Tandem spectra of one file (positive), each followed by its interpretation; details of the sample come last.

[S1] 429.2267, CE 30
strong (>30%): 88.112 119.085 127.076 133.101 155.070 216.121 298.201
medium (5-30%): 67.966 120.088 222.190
Ion formula probably C25H33O6+. This scan alone may not settle the call. Much of the strong signal is not assigned to this ion. The spectrum may be mixed. RT 88 s.

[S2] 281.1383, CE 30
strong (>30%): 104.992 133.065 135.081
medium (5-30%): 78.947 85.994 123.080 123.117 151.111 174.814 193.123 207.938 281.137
Ion formula probably C15H21O5+. Confidence 0.54. The spectrum may be mixed. RT 88 s.
Annotated peaks: 123.080 C8H11O+ | 123.117 C9H15+ | 133.065 C9H9O+ | 135.081 C9H11O+ | 151.111 C10H15O+ | 281.137 precursor

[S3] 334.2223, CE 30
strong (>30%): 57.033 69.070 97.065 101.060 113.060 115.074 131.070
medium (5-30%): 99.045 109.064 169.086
C16H32NO6+; most likely C16H28O6 as [M+NH4]+. No structure assigned. Confidence 0.74. The spectrum may be mixed. RT 88 s.
Annotated peaks: 57.033 C3H5O+ | 69.070 C5H9+ | 97.065 C6H9O+ | 99.045 C5H7O2+ | 101.060 C5H9O2+ | 109.064 C7H9O+ | 113.060 C6H9O2+ | 115.074 C6H11O2+ | 131.070 C6H11O3+ | 169.086 C9H13O3+

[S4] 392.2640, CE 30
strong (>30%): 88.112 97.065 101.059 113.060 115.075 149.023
Ion formula probably C19H38NO7+. Confidence 0.51. The spectrum may be mixed. RT 88 s.
Annotated peaks: 88.112 C5H14N+ | 97.065 C6H9O+ | 101.059 C5H9O2+ | 113.060 C6H9O2+ | 115.075 C6H11O2+ | 149.023 C8H5O3+

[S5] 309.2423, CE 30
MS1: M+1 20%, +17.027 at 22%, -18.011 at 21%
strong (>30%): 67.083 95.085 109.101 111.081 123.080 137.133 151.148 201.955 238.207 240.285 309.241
Ion formula probably C19H33O3+. May be an in-source fragment. Confidence 0.87. RT 88 s.
Annotated peaks: 95.085 C7H11+ | 109.101 C8H13+ | 111.081 C7H11O+ | 123.080 C8H11O+ | 137.133 C10H17+ | 151.148 C11H19+ | 309.241 precursor

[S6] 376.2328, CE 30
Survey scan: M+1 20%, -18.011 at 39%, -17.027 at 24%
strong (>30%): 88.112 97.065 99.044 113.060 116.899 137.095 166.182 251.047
Ion formula probably C18H34NO7+. Confidence 0.73. RT 88 s.
Annotated peaks: 88.112 C5H14N+ | 97.065 C6H9O+ | 99.044 C5H7O2+ | 113.060 C6H9O2+ | 137.095 C9H13O+

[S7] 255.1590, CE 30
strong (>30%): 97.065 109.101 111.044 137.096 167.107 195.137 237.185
Ion formula probably C14H23O4+. Confidence 0.79. The spectrum may be mixed. RT 88 s.
Annotated peaks: 97.065 C6H9O+ | 109.101 C8H13+ | 111.044 C6H7O2+ | 137.096 C9H13O+ | 167.107 C10H15O2+ (C4H8O2 lost) | 195.137 C12H19O2+ (C2H4O2 lost)

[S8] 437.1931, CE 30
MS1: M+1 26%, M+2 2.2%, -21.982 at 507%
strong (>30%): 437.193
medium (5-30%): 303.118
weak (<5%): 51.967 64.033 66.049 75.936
Ion formula probably C24H30NaO6+. This scan alone may not settle the call. RT 88 s.

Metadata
Organism or sample type: Caenorhabditis elegans
Instrument: Thermo Orbitrap ID-X Tribrid
Material: whole worms (day 1 adults)
Medium: NGM plates with OP50, 51 mM NaCl
Genotype: osm-8(dr170) mutant
Method: positive mode lipidomics, C18
Time: day 1 adult
Run details: sample source: C.Elegans tissue
Dataset: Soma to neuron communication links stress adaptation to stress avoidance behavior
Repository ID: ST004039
